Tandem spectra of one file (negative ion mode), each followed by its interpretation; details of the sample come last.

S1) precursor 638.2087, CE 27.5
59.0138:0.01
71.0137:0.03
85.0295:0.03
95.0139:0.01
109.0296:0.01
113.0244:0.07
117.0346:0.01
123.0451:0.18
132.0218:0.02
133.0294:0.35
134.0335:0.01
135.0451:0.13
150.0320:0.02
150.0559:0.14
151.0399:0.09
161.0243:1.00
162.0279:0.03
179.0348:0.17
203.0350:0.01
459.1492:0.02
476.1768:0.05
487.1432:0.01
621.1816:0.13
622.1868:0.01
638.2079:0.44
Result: Fragments with one fitting formula: 123.0451 C7H7O2-, 113.0244 C5H5O3-. Formula: undetermined. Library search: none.

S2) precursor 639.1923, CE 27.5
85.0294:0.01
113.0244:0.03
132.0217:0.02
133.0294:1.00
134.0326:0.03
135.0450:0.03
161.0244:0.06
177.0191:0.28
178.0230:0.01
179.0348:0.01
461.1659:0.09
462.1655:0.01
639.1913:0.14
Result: Formula: undetermined. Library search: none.

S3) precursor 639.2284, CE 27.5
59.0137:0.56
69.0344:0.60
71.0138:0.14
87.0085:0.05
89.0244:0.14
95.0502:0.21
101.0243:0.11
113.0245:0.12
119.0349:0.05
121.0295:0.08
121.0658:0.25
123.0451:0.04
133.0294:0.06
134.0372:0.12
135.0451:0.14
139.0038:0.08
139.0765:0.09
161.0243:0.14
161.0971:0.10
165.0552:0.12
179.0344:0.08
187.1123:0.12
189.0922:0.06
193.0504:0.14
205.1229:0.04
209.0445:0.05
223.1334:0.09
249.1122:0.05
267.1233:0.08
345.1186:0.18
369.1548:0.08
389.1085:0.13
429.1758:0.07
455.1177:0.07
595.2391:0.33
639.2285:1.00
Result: Losses from the precursor: CO2 to 595.2391. Fragments with one fitting formula: 123.0451 C7H7O2-, 121.0658 C8H9O-, 113.0245 C5H5O3-, 101.0243 C4H5O3-, 95.0502 C6H7O-, 89.0244 C3H5O3-, 87.0085 C3H3O3-, 71.0138 C3H3O2-, 69.0344 C4H5O-, 59.0137 C2H3O2-. Formula: undetermined. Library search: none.

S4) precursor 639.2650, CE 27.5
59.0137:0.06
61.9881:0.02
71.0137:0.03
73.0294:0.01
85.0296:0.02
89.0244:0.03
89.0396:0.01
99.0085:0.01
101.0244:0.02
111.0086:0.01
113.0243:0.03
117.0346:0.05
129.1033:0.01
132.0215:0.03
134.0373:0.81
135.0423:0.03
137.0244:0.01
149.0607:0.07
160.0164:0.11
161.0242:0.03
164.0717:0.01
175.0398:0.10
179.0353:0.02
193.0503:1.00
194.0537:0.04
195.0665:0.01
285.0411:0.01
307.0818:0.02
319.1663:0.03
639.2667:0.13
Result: Likely formula C31H44O14 ([M-H]-, ion C31H43O14-).
Peaks:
m/z 639.2667 C31H43O14- (precursor)
m/z 193.0503 C10H9O4-
m/z 175.0398 C10H7O3-
m/z 149.0607 C9H9O2-
m/z 134.0373 C8H6O2-•
m/z 117.0346 C8H5O-
m/z 59.0137 C2H3O2-

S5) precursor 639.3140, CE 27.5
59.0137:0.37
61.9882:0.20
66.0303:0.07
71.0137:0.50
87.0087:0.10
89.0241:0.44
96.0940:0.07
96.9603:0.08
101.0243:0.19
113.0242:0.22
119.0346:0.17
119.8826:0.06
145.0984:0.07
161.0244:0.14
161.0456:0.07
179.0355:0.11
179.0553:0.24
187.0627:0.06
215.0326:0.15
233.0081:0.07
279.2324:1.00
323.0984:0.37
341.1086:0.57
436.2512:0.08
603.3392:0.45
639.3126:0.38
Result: Losses from the precursor: HCl to 603.3392. Fragments with one fitting formula: 145.0984 C6H13N2O2-, 113.0242 C5H5O3-, 101.0243 C4H5O3-, 89.0241 C3H5O3-, 87.0087 C3H3O3-, 71.0137 C3H3O2-, 59.0137 C2H3O2-. Formula: undetermined. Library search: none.

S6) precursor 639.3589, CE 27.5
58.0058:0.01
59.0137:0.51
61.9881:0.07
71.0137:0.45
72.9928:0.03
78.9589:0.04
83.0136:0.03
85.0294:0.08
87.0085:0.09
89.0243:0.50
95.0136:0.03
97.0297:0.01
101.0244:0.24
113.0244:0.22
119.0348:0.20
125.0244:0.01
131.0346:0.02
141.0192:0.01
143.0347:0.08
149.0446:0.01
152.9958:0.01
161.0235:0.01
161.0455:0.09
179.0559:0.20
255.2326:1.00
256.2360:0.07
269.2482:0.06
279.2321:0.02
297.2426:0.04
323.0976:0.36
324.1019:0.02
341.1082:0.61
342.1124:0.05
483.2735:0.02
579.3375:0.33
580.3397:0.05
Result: Likely formula C28H52O12 ([M+CH3COO]-, ion C30H55O14-).
Possible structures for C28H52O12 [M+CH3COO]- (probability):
alpha,alpha'-Trehalose 6-palmitate, CCCCCCCCCCCCCCCC(=O)OCC1OC(OC2OC(CO)C(O)C(O)C2O)C(O)C(O)C1O, p=0.06
CCCCCCCCCCCCCCCC(=O)OC1C(CO)OC(OC2(CO)OC(CO)C(O)C2O)C(O)C1O, p=0.05
not listed, p=0.89
Peaks:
m/z 179.0559 C6H11O6-
m/z 161.0455 C6H9O5-
m/z 143.0347 C6H7O4-
m/z 119.0348 C4H7O4-
m/z 113.0244 C5H5O3-
m/z 101.0244 C4H5O3-
m/z 89.0243 C3H5O3-
m/z 87.0085 C3H3O3-
m/z 85.0294 C4H5O2-
m/z 71.0137 C3H3O2-
m/z 59.0137 C2H3O2-

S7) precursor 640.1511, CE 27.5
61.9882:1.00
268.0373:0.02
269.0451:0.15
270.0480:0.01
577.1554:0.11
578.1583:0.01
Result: Formula: undetermined. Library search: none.

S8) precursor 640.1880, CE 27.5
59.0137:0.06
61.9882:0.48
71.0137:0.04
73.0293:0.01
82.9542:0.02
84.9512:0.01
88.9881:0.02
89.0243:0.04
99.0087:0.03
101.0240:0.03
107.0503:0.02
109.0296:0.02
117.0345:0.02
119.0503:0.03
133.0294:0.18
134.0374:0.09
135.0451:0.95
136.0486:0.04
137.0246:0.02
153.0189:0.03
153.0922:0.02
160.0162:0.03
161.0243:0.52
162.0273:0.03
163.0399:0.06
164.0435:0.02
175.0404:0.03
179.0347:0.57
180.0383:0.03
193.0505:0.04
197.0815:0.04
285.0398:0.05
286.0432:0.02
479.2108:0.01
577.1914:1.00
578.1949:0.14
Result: Fragments with one fitting formula: 59.0137 C2H3O2-. Formula: undetermined. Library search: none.

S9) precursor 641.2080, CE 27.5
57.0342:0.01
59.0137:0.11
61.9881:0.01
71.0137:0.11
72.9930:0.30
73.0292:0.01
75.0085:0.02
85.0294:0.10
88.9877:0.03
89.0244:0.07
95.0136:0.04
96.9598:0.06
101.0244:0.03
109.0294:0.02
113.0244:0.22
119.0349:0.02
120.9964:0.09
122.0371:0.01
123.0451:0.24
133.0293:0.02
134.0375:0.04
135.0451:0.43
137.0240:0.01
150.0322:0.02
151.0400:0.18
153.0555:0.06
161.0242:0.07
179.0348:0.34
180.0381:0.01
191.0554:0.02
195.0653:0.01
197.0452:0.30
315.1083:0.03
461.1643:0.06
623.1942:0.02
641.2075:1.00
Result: Tentative composition C29H37O16-.
Peaks:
m/z 641.2075 C29H37O16- (precursor)
m/z 315.1083 C14H19O8-
m/z 197.0452 C9H9O5-
m/z 179.0348 C9H7O4-
m/z 161.0242 C9H5O3-
m/z 153.0555 C8H9O3-
m/z 151.0400 C8H7O3-
m/z 135.0451 C8H7O2-
m/z 133.0293 C8H5O2-
m/z 123.0451 C7H7O2-
m/z 119.0349 C4H7O4-
m/z 113.0244 C5H5O3-
m/z 109.0294 C6H5O2-
m/z 101.0244 C4H5O3-
m/z 95.0136 C5H3O2-
m/z 89.0244 C3H5O3-
m/z 88.9877 C2HO4-
m/z 85.0294 C4H5O2-
m/z 75.0085 C2H3O3-
m/z 72.9930 C2HO3-
m/z 71.0137 C3H3O2-
m/z 59.0137 C2H3O2-

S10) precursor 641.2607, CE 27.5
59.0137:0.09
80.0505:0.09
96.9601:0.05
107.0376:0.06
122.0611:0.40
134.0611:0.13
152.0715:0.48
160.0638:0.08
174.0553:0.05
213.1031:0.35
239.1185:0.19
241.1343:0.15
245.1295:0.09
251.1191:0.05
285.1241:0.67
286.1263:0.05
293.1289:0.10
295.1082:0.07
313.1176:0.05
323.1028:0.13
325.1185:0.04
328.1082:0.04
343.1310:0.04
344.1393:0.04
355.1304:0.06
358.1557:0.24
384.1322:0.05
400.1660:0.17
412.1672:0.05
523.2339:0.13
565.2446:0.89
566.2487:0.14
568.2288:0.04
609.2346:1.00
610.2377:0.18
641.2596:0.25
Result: Composition C35H37N4O8-; not identified further.

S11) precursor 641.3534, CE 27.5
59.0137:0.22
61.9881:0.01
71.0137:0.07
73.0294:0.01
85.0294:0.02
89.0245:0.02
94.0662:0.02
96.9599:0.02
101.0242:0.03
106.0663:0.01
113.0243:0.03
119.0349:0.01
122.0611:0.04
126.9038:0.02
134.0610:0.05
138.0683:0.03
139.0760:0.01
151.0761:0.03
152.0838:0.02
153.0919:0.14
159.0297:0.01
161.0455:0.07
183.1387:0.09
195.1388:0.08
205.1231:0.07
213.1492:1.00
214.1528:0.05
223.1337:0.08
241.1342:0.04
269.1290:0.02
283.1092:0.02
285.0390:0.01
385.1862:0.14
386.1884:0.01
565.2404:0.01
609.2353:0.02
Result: Fragments with one fitting formula: 71.0137 C3H3O2-, 59.0137 C2H3O2-. Formula: undetermined. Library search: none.

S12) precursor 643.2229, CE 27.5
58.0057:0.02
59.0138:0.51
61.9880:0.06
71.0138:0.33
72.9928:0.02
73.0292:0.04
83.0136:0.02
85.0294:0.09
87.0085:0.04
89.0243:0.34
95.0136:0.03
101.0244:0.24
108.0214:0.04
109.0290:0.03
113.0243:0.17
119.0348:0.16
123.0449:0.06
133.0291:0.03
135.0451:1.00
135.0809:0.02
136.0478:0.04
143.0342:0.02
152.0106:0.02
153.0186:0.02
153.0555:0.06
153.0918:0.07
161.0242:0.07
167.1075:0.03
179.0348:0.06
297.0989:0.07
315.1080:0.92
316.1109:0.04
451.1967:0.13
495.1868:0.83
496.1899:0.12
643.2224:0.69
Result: Fragments with one fitting formula: 113.0243 C5H5O3-, 101.0244 C4H5O3-, 89.0243 C3H5O3-, 85.0294 C4H5O2-, 71.0138 C3H3O2-, 59.0138 C2H3O2-. Formula: undetermined. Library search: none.

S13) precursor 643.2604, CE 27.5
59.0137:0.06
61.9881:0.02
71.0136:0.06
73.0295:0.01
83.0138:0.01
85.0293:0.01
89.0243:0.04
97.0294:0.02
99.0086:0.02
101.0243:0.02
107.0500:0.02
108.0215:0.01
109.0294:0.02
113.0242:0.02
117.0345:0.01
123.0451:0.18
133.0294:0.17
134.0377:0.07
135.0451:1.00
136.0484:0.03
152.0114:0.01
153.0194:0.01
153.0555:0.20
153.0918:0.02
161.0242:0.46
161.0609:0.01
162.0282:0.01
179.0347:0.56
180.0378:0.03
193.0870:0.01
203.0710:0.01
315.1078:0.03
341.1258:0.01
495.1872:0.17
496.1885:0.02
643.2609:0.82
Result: Likely formula C30H44O15 ([M-H]-, ion C30H43O15-).
Peaks:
m/z 643.2609 C30H43O15- (precursor)
m/z 495.1872 C24H31O11-
m/z 179.0347 C9H7O4-
m/z 161.0242 C9H5O3-
m/z 153.0555 C8H9O3-
m/z 135.0451 C8H7O2-
m/z 133.0294 C8H5O2-
m/z 123.0451 C7H7O2-
m/z 89.0243 C3H5O3-
m/z 71.0136 C3H3O2-
m/z 59.0137 C2H3O2-

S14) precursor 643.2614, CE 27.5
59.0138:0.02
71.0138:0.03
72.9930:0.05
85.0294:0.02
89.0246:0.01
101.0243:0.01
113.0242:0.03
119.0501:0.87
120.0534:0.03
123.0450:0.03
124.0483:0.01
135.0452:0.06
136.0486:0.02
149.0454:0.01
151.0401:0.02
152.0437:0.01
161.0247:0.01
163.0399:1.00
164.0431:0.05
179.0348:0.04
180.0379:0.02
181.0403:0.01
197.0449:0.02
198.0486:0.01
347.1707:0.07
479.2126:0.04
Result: Likely formula C30H44O15 ([M-H]-, ion C30H43O15-).
Peaks:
m/z 163.0399 C9H7O3-
m/z 135.0452 C8H7O2-
m/z 119.0501 C8H7O-
m/z 72.9930 C2HO3-

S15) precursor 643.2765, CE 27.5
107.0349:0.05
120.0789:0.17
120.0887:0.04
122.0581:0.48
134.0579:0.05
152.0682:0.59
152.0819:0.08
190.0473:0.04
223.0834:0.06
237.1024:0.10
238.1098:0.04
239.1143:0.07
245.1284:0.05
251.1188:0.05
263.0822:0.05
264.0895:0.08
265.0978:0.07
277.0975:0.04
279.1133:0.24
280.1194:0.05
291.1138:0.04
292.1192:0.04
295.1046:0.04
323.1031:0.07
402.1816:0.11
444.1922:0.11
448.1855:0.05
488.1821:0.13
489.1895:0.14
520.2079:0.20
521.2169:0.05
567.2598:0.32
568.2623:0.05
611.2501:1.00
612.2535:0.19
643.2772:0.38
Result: Likely formula C35H40N4O8 ([M-H]-, ion C35H39N4O8-).

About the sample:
Organism listed for the study: Osmanthus fragrans
Mass spectrometer: Q Exactive
Data set: Reference metabolome of Osmanthus fragrans, several tissues, redundant spectra removed
